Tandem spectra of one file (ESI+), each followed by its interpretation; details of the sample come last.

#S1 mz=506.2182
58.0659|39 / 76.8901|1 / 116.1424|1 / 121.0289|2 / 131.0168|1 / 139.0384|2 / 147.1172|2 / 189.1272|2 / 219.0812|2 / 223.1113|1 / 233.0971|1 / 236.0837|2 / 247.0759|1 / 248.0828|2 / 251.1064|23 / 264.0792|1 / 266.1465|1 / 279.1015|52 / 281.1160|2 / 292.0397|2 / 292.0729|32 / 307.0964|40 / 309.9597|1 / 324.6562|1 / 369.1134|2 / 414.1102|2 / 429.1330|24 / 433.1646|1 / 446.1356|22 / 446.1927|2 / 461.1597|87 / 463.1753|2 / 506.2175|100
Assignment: Mass differences fit C2H7N to 461.1597. Formula candidates: C29H32NO7+ 0.88. If right, neutral C29H31NO7, [M+H]+. Under C29H32NO7+: peaks explained: 461.1597 C27H25O7+, 429.1330 C26H21O6+, 307.0964 C19H15O4+, 279.1015 C18H15O3+, 251.1064 C17H15O2+, 58.0659 C3H8N+. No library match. Eluted at 5.1 min.

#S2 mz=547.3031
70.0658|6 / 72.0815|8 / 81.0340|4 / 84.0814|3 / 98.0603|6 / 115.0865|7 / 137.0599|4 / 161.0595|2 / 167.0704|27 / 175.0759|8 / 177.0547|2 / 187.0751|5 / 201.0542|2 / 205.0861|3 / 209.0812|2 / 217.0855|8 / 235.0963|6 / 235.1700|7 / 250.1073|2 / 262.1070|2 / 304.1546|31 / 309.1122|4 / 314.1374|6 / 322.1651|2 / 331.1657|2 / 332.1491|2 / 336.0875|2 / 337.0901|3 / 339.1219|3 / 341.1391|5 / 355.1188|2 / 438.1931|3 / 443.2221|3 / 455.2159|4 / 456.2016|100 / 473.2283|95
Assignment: Fragments with one fitting formula: 115.0865 C5H11N2O+, 98.0603 C5H8NO+, 72.0815 C4H10N+, 70.0658 C4H8N+. No formula scored well. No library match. Eluted at 5.2 min.

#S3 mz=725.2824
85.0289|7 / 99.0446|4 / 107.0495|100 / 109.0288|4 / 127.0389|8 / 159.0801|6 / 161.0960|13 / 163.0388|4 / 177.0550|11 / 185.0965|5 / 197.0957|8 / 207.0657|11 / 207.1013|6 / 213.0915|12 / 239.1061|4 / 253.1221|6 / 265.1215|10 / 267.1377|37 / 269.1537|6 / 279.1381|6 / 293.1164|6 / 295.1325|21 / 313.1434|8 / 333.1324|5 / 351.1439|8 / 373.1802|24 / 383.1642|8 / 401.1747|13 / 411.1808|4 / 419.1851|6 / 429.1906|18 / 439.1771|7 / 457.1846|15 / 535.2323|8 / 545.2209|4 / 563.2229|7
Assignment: Tentative composition C29H50NaO19+. Another ion of the same compound would help confirm this. Eluted at 5.2 min.
Assigned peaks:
  m/z 85.0289 C4H5O2+
  m/z 99.0446 C5H7O2+
  m/z 107.0495 C7H7O+
  m/z 109.0288 C6H5O2+
  m/z 127.0389 C6H7O3+
  m/z 159.0801 C11H11O+
  m/z 161.0960 C11H13O+
  m/z 163.0388 C9H7O3+
  m/z 177.0550 C10H9O3+
  m/z 185.0965 C13H13O+
  m/z 197.0957 C14H13O+
  m/z 207.0657 C11H11O4+
  m/z 207.1013 C12H15O3+
  m/z 213.0915 C14H13O2+
  m/z 239.1061 C16H15O2+
  m/z 253.1221 C17H17O2+
  m/z 267.1377 C18H19O2+
  m/z 269.1537 C18H21O2+
  m/z 279.1381 C19H19O2+
  m/z 295.1325 C19H19O3+
  m/z 313.1434 C19H21O4+
  m/z 351.1439 C18H23O7+
  m/z 373.1802 C25H25O3+
  m/z 439.1771 C16H32NaO12+
  m/z 545.2209 C23H38NaO13+

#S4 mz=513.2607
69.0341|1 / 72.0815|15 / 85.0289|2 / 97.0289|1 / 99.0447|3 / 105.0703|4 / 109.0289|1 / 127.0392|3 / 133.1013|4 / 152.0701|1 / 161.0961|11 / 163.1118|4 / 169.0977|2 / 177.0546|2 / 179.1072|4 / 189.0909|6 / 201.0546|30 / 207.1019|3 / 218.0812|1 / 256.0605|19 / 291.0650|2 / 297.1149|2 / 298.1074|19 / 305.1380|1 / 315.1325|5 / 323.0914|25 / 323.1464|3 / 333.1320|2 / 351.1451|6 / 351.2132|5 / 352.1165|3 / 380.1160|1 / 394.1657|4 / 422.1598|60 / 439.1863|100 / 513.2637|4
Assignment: Fragments with one fitting formula: 72.0815 C4H10N+. Formula candidates: C28H37N2O7+ 0.31. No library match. Eluted at 5.2 min.

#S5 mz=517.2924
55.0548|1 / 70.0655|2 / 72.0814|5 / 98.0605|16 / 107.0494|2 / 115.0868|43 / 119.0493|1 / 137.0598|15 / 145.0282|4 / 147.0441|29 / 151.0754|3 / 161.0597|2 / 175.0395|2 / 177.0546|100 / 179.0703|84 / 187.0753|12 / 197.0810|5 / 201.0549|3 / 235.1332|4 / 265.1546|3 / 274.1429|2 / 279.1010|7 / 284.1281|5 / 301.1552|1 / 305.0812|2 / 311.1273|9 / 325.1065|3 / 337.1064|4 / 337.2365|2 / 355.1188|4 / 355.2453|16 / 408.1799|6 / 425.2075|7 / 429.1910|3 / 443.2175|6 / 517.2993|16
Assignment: Fragments with one fitting formula: 115.0868 C5H11N2O+, 98.0605 C5H8NO+. Formula candidates: C28H41N2O7+ 0.18. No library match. Eluted at 5.2 min.

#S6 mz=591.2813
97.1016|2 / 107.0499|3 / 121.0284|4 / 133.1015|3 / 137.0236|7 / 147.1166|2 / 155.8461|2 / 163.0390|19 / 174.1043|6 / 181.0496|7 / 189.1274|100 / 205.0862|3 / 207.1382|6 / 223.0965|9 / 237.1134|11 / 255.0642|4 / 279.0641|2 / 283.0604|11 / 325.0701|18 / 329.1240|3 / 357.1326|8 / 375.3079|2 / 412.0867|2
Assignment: Ion C32H39N4O7+, likely [M+H]+ of C32H38N4O7; structure open. This scan alone may not settle the call. Eluted at 5.2 min.
Assigned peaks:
  m/z 137.0236 C7H5O3+
  m/z 163.0390 C9H7O3+
  m/z 181.0496 C9H9O4+
  m/z 189.1274 C13H17O+
  m/z 207.1382 C13H19O2+
  m/z 223.0965 C12H15O4+
  m/z 325.0701 C18H13O6+
  m/z 357.1326 C20H21O6+

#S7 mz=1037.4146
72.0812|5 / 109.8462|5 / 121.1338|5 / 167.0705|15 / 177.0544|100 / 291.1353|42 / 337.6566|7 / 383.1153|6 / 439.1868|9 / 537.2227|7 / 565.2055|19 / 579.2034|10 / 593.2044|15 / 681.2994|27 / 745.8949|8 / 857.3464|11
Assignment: Tentative composition C46H69O26+. Another ion of the same compound would help confirm this. Eluted at 5.3 min.
Assigned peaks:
  m/z 167.0705 C9H11O3+
  m/z 177.0544 C10H9O3+
  m/z 681.2994 C30H49O17+
  m/z 857.3464 C40H57O20+

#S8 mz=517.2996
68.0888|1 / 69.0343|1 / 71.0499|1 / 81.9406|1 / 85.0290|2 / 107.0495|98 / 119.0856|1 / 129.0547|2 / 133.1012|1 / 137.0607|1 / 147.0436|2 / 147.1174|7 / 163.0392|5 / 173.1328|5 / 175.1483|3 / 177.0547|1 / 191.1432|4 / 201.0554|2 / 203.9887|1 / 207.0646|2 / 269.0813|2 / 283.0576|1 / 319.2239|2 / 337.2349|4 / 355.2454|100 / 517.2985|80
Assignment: Tentative composition C26H45O10+. Another ion of the same compound would help confirm this. Eluted at 5.3 min.

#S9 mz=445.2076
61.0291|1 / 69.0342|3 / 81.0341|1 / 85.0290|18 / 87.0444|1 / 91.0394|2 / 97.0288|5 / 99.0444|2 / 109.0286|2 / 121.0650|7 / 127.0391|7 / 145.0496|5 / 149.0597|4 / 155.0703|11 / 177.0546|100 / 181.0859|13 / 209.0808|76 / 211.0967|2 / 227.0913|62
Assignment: Ion C21H33O10+, likely [M+H]+ of C21H32O10; structure open. Eluted at 5.3 min.
Assigned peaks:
  m/z 85.0290 C4H5O2+
  m/z 97.0288 C5H5O2+
  m/z 121.0650 C8H9O+
  m/z 127.0391 C6H7O3+
  m/z 145.0496 C6H9O4+
  m/z 155.0703 C8H11O3+
  m/z 177.0546 C10H9O3+
  m/z 181.0859 C10H13O3+
  m/z 209.0808 C11H13O4+
  m/z 227.0913 C11H15O5+

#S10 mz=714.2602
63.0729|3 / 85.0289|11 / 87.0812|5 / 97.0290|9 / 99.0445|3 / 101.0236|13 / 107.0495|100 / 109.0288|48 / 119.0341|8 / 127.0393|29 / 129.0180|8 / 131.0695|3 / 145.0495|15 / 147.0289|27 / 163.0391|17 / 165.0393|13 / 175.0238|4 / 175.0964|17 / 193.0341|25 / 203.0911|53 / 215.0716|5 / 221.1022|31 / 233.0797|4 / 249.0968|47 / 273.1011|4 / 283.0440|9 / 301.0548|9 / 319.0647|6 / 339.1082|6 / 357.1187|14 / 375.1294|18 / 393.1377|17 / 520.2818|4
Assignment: Ion C32H44NO17+, likely [M+NH4]+ of C32H40O17; structure open. Eluted at 5.4 min.
Assigned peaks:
  m/z 85.0289 C4H5O2+
  m/z 87.0812 C5H11O+
  m/z 97.0290 C5H5O2+
  m/z 101.0236 C4H5O3+
  m/z 107.0495 C7H7O+
  m/z 109.0288 C6H5O2+
  m/z 119.0341 C4H7O4+
  m/z 127.0393 C6H7O3+
  m/z 129.0180 C5H5O4+
  m/z 145.0495 C6H9O4+
  m/z 147.0289 C5H7O5+
  m/z 163.0391 C9H7O3+
  m/z 165.0393 C5H9O6+
  m/z 175.0238 C6H7O6+
  m/z 175.0964 C8H15O4+
  m/z 193.0341 C6H9O7+
  m/z 203.0911 C9H15O5+
  m/z 215.0716 C13H11O3+
  m/z 221.1022 C9H17O6+
  m/z 249.0968 C10H17O7+
  m/z 283.0440 C12H11O8+
  m/z 301.0548 C12H13O9+
  m/z 319.0647 C12H15O10+
  m/z 339.1082 C16H19O8+
  m/z 357.1187 C16H21O9+
  m/z 375.1294 C16H23O10+
  m/z 393.1377 C16H25O11+

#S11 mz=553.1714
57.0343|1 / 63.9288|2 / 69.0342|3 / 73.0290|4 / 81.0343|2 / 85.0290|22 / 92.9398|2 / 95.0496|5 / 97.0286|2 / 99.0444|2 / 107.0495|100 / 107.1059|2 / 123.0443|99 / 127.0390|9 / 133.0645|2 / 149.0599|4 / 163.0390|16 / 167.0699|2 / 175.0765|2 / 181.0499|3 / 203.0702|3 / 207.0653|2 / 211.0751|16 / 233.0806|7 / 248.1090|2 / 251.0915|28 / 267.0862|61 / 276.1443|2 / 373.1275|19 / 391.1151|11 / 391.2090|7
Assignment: Tentative composition C29H29O11+. Eluted at 5.5 min.
Assigned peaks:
  m/z 85.0290 C4H5O2+
  m/z 95.0496 C6H7O+
  m/z 107.0495 C7H7O+
  m/z 123.0443 C7H7O2+
  m/z 127.0390 C6H7O3+
  m/z 163.0390 C9H7O3+
  m/z 211.0751 C14H11O2+
  m/z 233.0806 C13H13O4+
  m/z 251.0915 C13H15O5+
  m/z 267.0862 C13H15O6+
  m/z 373.1275 C20H21O7+

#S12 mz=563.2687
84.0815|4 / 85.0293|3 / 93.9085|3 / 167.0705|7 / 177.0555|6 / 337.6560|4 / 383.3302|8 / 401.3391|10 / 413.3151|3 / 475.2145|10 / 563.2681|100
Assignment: Fragments with one fitting formula: 85.0293 C4H5O2+, 84.0815 C5H10N+. No formula scored well. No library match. Eluted at 5.5 min.

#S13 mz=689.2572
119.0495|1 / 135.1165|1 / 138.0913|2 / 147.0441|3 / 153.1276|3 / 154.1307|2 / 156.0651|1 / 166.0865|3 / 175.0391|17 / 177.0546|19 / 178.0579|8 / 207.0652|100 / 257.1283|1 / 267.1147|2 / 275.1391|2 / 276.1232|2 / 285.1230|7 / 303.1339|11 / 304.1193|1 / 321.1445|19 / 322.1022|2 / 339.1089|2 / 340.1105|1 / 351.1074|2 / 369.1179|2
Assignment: Formula candidates: C33H41N2O14+ 0.10. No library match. Eluted at 5.5 min.

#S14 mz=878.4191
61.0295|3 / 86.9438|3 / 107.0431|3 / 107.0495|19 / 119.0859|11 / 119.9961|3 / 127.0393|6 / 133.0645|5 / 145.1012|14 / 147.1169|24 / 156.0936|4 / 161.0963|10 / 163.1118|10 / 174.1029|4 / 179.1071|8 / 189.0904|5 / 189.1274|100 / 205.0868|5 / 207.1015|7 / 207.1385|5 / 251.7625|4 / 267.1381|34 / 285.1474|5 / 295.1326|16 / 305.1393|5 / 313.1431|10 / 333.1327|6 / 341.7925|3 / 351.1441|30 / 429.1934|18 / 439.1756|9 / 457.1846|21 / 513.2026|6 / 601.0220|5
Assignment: Fragments with one fitting formula: 147.1169 C11H15+, 145.1012 C11H13+, 127.0393 C6H7O3+, 119.0859 C9H11+, 107.0495 C7H7O+. No formula scored well. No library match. Eluted at 5.6 min.

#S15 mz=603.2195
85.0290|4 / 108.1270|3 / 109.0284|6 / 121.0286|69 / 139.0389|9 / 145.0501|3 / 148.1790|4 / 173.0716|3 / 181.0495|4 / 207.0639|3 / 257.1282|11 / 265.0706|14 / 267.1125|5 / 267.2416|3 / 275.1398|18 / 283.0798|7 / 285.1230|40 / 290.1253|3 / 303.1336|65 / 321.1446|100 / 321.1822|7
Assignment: Formula candidates: C29H35N2O12+ 0.16. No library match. Eluted at 5.6 min.

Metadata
Organism or sample type: Nandina domestica
Acquired on: Orbitrap Fusion
This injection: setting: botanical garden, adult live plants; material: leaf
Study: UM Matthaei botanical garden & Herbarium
